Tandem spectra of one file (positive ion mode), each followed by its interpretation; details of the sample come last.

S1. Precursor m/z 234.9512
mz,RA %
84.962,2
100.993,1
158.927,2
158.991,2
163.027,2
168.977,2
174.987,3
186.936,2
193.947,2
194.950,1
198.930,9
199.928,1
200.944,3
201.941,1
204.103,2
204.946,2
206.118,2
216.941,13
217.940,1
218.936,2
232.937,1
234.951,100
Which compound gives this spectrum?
Likely inorganic or metal-containing ion. Retention 101 s.

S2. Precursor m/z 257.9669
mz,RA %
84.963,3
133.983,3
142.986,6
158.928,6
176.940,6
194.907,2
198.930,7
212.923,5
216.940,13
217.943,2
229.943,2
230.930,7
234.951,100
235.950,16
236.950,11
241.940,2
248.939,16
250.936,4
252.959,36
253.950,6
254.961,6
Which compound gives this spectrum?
Likely inorganic or metal-containing ion. Retention 100 s.

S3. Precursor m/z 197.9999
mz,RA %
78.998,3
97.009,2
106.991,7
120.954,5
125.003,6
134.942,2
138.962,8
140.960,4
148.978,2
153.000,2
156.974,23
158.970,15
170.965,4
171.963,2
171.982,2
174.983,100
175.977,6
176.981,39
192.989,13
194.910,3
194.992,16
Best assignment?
Likely inorganic or metal-containing ion. Retention 103 s.

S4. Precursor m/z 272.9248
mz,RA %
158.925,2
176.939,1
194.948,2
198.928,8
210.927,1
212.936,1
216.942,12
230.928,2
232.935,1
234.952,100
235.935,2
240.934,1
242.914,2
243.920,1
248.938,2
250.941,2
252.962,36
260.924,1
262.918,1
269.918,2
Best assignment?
Likely inorganic or metal-containing ion. Retention 100 s.

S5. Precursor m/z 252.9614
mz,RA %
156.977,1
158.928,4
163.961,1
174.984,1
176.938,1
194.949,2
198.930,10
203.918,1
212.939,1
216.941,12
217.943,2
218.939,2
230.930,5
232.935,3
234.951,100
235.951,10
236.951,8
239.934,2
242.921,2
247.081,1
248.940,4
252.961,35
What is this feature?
Likely inorganic or metal-containing ion. Retention 99 s.

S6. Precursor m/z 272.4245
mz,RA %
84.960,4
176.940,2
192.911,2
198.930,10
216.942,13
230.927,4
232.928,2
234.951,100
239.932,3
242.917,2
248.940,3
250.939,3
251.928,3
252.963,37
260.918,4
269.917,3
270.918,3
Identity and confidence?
Likely inorganic or metal-containing ion. Retention 88 s.

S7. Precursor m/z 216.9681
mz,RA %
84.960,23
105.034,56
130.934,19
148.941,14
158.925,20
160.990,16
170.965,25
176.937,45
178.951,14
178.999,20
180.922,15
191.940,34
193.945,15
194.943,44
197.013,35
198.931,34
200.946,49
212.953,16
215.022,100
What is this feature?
Likely inorganic or metal-containing ion. Retention 95 s.

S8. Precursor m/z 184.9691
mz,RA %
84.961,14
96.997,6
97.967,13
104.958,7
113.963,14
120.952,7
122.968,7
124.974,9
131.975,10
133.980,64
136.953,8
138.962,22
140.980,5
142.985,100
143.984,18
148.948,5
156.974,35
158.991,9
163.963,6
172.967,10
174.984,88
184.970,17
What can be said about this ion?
Likely inorganic or metal-containing ion. Retention 89 s.

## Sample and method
Organism: Homo sapiens
Mass spectrometer: impact
Sample metadata: method: C18 RP-UHPLC, positive mode, Bruker Maxis Impact; run type: standard
Data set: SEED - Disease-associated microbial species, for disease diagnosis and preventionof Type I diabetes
